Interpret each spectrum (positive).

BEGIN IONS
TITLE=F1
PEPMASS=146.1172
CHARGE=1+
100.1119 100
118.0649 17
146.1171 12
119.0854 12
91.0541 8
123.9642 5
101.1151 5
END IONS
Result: Composition C7H16NO2+; not identified further. Likely class: Carboxylic acids and derivatives. A better scan would help confirm this. Confidence 0.98. RT 4.7 min.
Peaks: m/z 100.1119 C6H14N+ loss of CH2O2 | m/z 146.1171 precursor

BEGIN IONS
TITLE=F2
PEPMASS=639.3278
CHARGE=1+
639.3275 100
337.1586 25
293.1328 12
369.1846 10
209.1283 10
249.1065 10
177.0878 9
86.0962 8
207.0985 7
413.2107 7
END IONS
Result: Fragments with one fitting formula: 86.0962 C5H12N+. Formula: undetermined. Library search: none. RT 4.7 min.

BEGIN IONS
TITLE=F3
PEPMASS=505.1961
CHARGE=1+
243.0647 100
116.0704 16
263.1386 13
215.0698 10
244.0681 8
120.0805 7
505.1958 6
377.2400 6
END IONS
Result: Best ion formula, uncertain: C28H29N2O7+. Confidence 0.51. RT 4.7 min.
Peaks: m/z 116.0704 C5H10NO2+ | m/z 120.0805 C8H10N+ | m/z 215.0698 C13H11O3+ | m/z 243.0647 C14H11O4+ | m/z 263.1386 C14H19N2O3+ | m/z 505.1958 precursor

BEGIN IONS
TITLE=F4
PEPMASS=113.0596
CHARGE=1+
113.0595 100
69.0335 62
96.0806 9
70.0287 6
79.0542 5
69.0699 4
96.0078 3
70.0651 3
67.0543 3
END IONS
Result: [M+H-H2O]+ of C6H10O3; best candidate, uncertain: (Hydroxyethyl)methacrylate, C=C(C)C(=O)OCCO. Confidence 0.67. RT 4.7 min.
Candidates for C6H10O3 [M+H-H2O]+, with the chance of each: (Hydroxyethyl)methacrylate, C=C(C)C(=O)OCCO 0.67 | other 0.33
Peaks: m/z 67.0543 C5H7+ loss of CH2O2 | m/z 69.0335 C4H5O+ loss of C2H4O | m/z 69.0699 C5H9+ loss of CO2 | m/z 113.0595 precursor

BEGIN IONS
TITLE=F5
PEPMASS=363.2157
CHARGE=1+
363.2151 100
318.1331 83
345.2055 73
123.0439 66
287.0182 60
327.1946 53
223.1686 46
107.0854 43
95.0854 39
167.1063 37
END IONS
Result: Composition C21H31O5+; not identified further. Confidence 0.96. RT 4.8 min.
Peaks: m/z 95.0854 C7H11+ | m/z 107.0854 C8H11+ | m/z 123.0439 C7H7O2+ | m/z 167.1063 C10H15O2+ | m/z 223.1686 C14H23O2+ | m/z 327.1946 C21H27O3+ loss of 2 H2O | m/z 345.2055 C21H29O4+ loss of H2O | m/z 363.2151 precursor

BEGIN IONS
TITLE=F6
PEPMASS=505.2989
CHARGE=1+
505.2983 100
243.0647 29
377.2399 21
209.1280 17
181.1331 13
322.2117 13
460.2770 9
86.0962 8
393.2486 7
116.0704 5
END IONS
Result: Ion C24H42N4NaO6+, likely [M+Na]+ of C24H42N4O6; structure open. Confidence 0.85. RT 4.8 min.
Peaks: m/z 86.0962 C5H12N+ | m/z 116.0704 C5H10NO2+ | m/z 181.1331 C10H17N2O+ | m/z 209.1280 C11H17N2O2+ | m/z 243.0647 C14H11O4+ | m/z 322.2117 C17H28N3O3+ | m/z 393.2486 C20H33N4O4+ | m/z 460.2770 C23H39N3NaO5+ loss of CH3NO | m/z 505.2983 precursor

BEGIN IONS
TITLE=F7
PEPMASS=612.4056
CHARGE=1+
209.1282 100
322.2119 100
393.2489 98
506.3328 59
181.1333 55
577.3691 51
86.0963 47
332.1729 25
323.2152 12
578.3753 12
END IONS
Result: Best ion formula, uncertain: C29H54N7O7+. This ion alone may not settle the call. Confidence 0.60. RT 4.8 min.
Peaks: m/z 86.0963 C5H12N+ | m/z 181.1333 C10H17N2O+ | m/z 209.1282 C11H17N2O2+ | m/z 322.2119 C17H28N3O3+ | m/z 393.2489 C20H33N4O4+ | m/z 506.3328 C26H44N5O5+ | m/z 577.3691 C29H49N6O6+ loss of H2O + NH3

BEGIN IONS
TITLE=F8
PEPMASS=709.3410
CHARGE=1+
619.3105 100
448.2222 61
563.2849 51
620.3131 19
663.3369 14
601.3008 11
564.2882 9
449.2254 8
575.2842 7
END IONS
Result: Neutral losses: CH2O2 to 663.3369, C6H10O4 to 563.2849. Formula: undetermined. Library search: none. RT 4.8 min.

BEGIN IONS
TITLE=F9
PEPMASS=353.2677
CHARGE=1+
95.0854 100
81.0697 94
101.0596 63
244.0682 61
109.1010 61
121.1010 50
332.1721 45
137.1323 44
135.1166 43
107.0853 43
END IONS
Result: A weak lead: FA 20:3;O2 methyl ester, C21H36O4, [M+H]+. Confidence 0.55. RT 4.8 min.
Peaks: m/z 81.0697 C6H9+ | m/z 95.0854 C7H11+ | m/z 101.0596 C5H9O2+ | m/z 107.0853 C8H11+ | m/z 109.1010 C8H13+ | m/z 121.1010 C9H13+ | m/z 135.1166 C10H15+ | m/z 137.1323 C10H17+

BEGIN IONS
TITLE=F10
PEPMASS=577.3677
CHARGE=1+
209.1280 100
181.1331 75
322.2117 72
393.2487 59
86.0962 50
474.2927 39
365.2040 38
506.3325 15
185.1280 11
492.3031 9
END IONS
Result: Best ion formula, uncertain: C29H49N6O6+. This ion alone may not settle the call. Confidence 0.55. RT 4.8 min.
Peaks: m/z 86.0962 C5H12N+ | m/z 181.1331 C10H17N2O+ | m/z 185.1280 C9H17N2O2+ | m/z 209.1280 C11H17N2O2+ | m/z 322.2117 C17H28N3O3+ | m/z 365.2040 C17H27N5O4+• | m/z 393.2487 C20H33N4O4+ | m/z 474.2927 C24H38N6O4+• | m/z 506.3325 C26H44N5O5+ loss of C3H5NO

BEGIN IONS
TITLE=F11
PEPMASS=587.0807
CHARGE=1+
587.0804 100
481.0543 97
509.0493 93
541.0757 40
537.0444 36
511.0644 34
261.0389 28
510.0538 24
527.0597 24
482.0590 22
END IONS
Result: Ion C30H19O13+, likely [M+H]+ of C30H18O13; structure open. Confidence 0.85. RT 4.9 min.
Peaks: m/z 261.0389 C13H9O6+ | m/z 511.0644 C28H15O10+ loss of C2H4O3 | m/z 527.0597 C28H15O11+ loss of C2H4O2 | m/z 541.0757 C29H17O11+ loss of CH2O2 | m/z 587.0804 precursor

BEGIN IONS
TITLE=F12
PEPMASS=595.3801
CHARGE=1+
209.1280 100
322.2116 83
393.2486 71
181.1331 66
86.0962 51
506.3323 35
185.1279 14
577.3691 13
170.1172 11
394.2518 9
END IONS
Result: Ion C29H51N6O7+, likely [M+H]+ of C29H50N6O7; structure open. Confidence 0.75. RT 4.9 min.
Peaks: m/z 86.0962 C5H12N+ | m/z 170.1172 C9H16NO2+ | m/z 181.1331 C10H17N2O+ | m/z 185.1279 C9H17N2O2+ | m/z 209.1280 C11H17N2O2+ | m/z 322.2116 C17H28N3O3+ | m/z 393.2486 C20H33N4O4+ | m/z 506.3323 C26H44N5O5+ loss of C3H7NO2 | m/z 577.3691 C29H49N6O6+ loss of H2O

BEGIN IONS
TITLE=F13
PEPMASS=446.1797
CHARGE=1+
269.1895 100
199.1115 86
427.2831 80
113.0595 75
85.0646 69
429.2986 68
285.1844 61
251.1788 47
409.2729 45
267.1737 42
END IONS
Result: Fragments with one fitting formula: 113.0595 C6H9O2+, 85.0646 C5H9O+. Formula: undetermined. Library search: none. RT 4.9 min.

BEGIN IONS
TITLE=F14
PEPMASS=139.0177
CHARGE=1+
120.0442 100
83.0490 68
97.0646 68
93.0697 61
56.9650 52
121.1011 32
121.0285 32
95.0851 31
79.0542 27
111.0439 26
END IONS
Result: Reads as calcium adduct ion (CaC4H7N2O+). A better scan would help confirm this. Confidence 0.77. RT 4.9 min.

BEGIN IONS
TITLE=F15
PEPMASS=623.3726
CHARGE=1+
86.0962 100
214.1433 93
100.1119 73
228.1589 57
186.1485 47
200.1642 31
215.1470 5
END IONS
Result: Fragments with one fitting formula: 100.1119 C6H14N+, 86.0962 C5H12N+. Tentative formulas, best first: C29H55N2O12+ 0.25; C33H55N2O7S+ 0.08. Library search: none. RT 4.9 min.

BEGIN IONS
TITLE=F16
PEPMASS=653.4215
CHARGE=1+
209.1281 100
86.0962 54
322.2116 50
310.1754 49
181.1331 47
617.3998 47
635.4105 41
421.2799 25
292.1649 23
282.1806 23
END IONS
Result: Ion C32H57N6O8+, likely [M+H]+ of C32H56N6O8; structure open. Confidence 0.78. RT 4.9 min.
Peaks: m/z 86.0962 C5H12N+ | m/z 181.1331 C10H17N2O+ | m/z 209.1281 C11H17N2O2+ | m/z 282.1806 C14H24N3O3+ | m/z 292.1649 C15H22N3O3+ | m/z 310.1754 C15H24N3O4+ | m/z 322.2116 C17H28N3O3+ | m/z 617.3998 C32H53N6O6+ loss of 2 H2O | m/z 635.4105 C32H55N6O7+ loss of H2O

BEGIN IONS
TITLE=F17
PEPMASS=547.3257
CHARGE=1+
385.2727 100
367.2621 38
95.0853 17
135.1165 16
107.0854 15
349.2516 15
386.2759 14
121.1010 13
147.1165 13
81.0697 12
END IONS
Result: Ion C31H47O8+, likely [M+H]+ of C31H46O8; structure open. Confidence 0.85. RT 4.9 min.
Peaks: m/z 81.0697 C6H9+ | m/z 95.0853 C7H11+ | m/z 107.0854 C8H11+ | m/z 121.1010 C9H13+ | m/z 135.1165 C10H15+ | m/z 147.1165 C11H15+ | m/z 349.2516 C25H33O+ | m/z 367.2621 C25H35O2+ | m/z 385.2727 C25H37O3+

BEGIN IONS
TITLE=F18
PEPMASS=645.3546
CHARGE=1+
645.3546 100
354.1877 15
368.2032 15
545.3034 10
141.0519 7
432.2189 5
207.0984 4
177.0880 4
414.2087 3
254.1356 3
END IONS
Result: Formula: undetermined. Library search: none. RT 4.9 min.

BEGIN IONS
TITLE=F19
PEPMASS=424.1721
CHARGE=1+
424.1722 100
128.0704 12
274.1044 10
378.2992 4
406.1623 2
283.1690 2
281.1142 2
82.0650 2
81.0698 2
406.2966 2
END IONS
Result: Best ion formula, uncertain: C22H27NNaO6+. Confidence 0.82. RT 4.9 min.
Peaks: m/z 81.0698 C6H9+ | m/z 82.0650 C5H8N+ | m/z 128.0704 C6H10NO2+ | m/z 274.1044 C13H17NNaO4+ | m/z 281.1142 C16H18NaO3+ | m/z 283.1690 C19H23O2+ | m/z 406.1623 C22H25NNaO5+ loss of H2O | m/z 424.1722 precursor

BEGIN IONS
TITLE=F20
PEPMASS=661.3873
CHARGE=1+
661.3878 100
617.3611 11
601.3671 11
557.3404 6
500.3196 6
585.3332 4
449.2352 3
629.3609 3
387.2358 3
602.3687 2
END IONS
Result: Ion C31H54N6NaO8+, likely [M+Na]+ of C31H54N6O8; structure open. Confidence 0.89. RT 4.9 min.
Peaks: m/z 557.3404 C27H46N6NaO5+ | m/z 601.3671 C29H50N6NaO6+ loss of C2H4O2 | m/z 617.3611 C29H50N6NaO7+ loss of C2H4O | m/z 629.3609 C30H50N6NaO7+ loss of CH4O | m/z 661.3878 precursor

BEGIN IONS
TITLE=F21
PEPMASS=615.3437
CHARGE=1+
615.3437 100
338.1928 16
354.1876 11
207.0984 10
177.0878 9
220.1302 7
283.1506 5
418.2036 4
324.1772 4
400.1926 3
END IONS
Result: Formula: undetermined. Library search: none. RT 5.0 min.

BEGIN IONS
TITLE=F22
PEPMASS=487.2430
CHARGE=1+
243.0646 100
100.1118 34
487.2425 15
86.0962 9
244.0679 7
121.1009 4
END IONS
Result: Best ion formula, uncertain: C26H35N2O7+. Confidence 0.66. RT 5.0 min.
Peaks: m/z 86.0962 C5H12N+ | m/z 100.1118 C6H14N+ | m/z 121.1009 C9H13+ | m/z 243.0646 C14H11O4+ | m/z 487.2425 precursor

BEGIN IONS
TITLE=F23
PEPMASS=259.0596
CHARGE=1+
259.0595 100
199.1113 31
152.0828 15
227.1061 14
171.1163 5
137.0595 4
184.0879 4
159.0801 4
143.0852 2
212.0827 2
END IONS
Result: Best ion formula, uncertain: C14H11O5+. A better scan would help confirm this. RT 5.0 min.

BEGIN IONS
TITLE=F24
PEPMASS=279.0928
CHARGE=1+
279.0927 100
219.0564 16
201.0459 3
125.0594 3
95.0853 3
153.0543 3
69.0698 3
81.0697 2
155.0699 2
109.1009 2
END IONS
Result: Best ion formula, uncertain: C18H16OP+. A better scan would help confirm this. RT 5.0 min.

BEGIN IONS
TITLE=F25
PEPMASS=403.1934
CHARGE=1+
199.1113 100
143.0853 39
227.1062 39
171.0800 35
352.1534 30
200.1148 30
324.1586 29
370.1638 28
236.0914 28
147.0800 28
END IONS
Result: Reads as calcium adduct ion (CaC17H35N2O4S+). Confidence 0.54. RT 5.0 min.

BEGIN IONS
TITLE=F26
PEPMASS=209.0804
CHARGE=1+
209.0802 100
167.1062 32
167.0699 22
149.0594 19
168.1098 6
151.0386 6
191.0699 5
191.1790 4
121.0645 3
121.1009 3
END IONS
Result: Best ion formula, uncertain: C11H13O4+. Confidence 0.83. RT 5.0 min.
Candidates for C11H12O4 [M+H]+, with the chance of each: 2,5-dihydroxy-2,8-dimethyl-3H-chromen-4-one, Cc1ccc(O)c2c1OC(C)(O)CC2=O 0.05 | 4-hydroxy-4-(2-hydroxy-5-methoxyphenyl)but-3-en-2-one, COc1ccc(O)c(C(O)=CC(C)=O)c1 0.04 | Cc1cc(O)cc2c1C(=O)CC(C)(O)O2 (in silico) 0.03 | other 0.88
Peaks: m/z 121.0645 C8H9O+ loss of C3H4O3 | m/z 121.1009 C9H13+ loss of C2O4 | m/z 149.0594 C9H9O2+ loss of C2H4O2 | m/z 151.0386 C8H7O3+ loss of C3H6O | m/z 167.0699 C9H11O3+ loss of C2H2O | m/z 191.0699 C11H11O3+ loss of H2O | m/z 209.0802 precursor

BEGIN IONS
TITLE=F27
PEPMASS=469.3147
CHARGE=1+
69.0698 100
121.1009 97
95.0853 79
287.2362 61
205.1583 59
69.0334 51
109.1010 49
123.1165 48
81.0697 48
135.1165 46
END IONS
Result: Best ion formula, uncertain: C26H45O7+. Confidence 0.76. RT 5.0 min.
Peaks: m/z 69.0334 C4H5O+ | m/z 69.0698 C5H9+ | m/z 81.0697 C6H9+ | m/z 95.0853 C7H11+ | m/z 109.1010 C8H13+ | m/z 121.1009 C9H13+ | m/z 123.1165 C9H15+ | m/z 135.1165 C10H15+ | m/z 205.1583 C14H21O+ | m/z 287.2362 C20H31O+

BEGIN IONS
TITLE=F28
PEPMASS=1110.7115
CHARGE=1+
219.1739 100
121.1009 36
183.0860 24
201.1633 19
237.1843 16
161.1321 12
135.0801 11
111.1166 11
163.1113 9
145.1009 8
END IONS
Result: Ion C56H104NO20+, likely [2M+NH4]+ of C28H50O10; structure open. This ion alone may not settle the call. Confidence 0.89. RT 5.0 min.
Peaks: m/z 111.1166 C8H15+ | m/z 121.1009 C9H13+ | m/z 135.0801 C9H11O+ | m/z 145.1009 C11H13+ | m/z 161.1321 C12H17+ | m/z 163.1113 C11H15O+ | m/z 183.0860 C6H15O6+ | m/z 201.1633 C15H21+ | m/z 219.1739 C15H23O+ | m/z 237.1843 C15H25O2+

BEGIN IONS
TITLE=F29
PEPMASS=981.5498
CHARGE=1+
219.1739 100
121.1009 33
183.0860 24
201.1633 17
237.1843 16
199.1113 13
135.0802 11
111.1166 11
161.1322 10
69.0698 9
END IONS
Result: Fragments with one fitting formula: 161.1322 C12H17+, 135.0802 C9H11O+, 121.1009 C9H13+, 111.1166 C8H15+, 69.0698 C5H9+. Formula: undetermined. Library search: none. RT 5.0 min.

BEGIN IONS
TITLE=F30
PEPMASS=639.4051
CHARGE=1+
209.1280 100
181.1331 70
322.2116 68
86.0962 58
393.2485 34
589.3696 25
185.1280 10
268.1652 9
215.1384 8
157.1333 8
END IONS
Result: Best ion formula, uncertain: C31H55N6O8+. Confidence 0.68. RT 5.0 min.
Peaks: m/z 86.0962 C5H12N+ | m/z 157.1333 C8H17N2O+ | m/z 181.1331 C10H17N2O+ | m/z 185.1280 C9H17N2O2+ | m/z 209.1280 C11H17N2O2+ | m/z 215.1384 C10H19N2O3+ | m/z 268.1652 C13H22N3O3+ | m/z 322.2116 C17H28N3O3+ | m/z 589.3696 C30H49N6O6+ loss of CH6O2

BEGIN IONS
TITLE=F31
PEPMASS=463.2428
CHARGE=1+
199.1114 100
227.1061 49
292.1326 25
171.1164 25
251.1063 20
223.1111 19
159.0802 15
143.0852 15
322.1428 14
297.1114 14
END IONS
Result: Fragments with one fitting formula: 171.1164 C13H15+, 143.0852 C11H11+. Formula: undetermined. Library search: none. RT 5.0 min.

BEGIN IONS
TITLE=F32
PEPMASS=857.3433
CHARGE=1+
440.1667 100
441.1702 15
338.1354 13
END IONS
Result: Best ion formula, uncertain: C44H54N2NaO14+. This ion alone may not settle the call. Confidence 0.56. RT 5.1 min.
Peaks: m/z 338.1354 C18H21NNaO4+ | m/z 440.1667 C22H27NNaO7+

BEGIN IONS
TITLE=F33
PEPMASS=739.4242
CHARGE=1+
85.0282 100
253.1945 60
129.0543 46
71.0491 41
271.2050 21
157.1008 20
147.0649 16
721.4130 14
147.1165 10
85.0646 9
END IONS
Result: [M+H]+ of C39H62O13; a weak lead is CC1OC(OC2C(OC3CCC4(C)C(=CCC5C4CCC4(C)C5CC5OC6(CCC(CO)CO6)C(C)C54)C3)OC(CO)C(O)C2O)C(O)C(O)C1O or something close to it. Confidence 0.52. RT 5.1 min.
Peaks: m/z 71.0491 C4H7O+ | m/z 85.0282 C4H5O2+ | m/z 85.0646 C5H9O+ | m/z 129.0543 C6H9O3+ | m/z 147.0649 C6H11O4+ | m/z 147.1165 C11H15+ | m/z 157.1008 C12H13+ | m/z 253.1945 C19H25+ | m/z 271.2050 C19H27O+ | m/z 721.4130 C39H61O12+ loss of H2O

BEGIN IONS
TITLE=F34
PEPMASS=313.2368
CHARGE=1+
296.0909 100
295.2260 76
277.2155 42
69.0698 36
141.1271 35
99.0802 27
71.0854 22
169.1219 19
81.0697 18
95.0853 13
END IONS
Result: Ion C18H33O4+, likely [M+H]+ of C18H32O4; structure open. Confidence 0.75. RT 5.1 min.
Peaks: m/z 69.0698 C5H9+ | m/z 71.0854 C5H11+ | m/z 81.0697 C6H9+ | m/z 95.0853 C7H11+ | m/z 99.0802 C6H11O+ | m/z 141.1271 C9H17O+ | m/z 169.1219 C10H17O2+ | m/z 277.2155 C18H29O2+ loss of 2 H2O | m/z 295.2260 C18H31O3+ loss of H2O

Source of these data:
Organism: Alternaria
Acquired on: Q Exactive
Study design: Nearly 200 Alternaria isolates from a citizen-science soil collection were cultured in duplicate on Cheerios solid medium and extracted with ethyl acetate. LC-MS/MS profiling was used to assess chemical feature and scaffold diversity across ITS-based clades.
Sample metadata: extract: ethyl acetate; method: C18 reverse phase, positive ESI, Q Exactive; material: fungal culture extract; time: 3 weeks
Title: Chemical and Genetic Fungal Diversity
Accession: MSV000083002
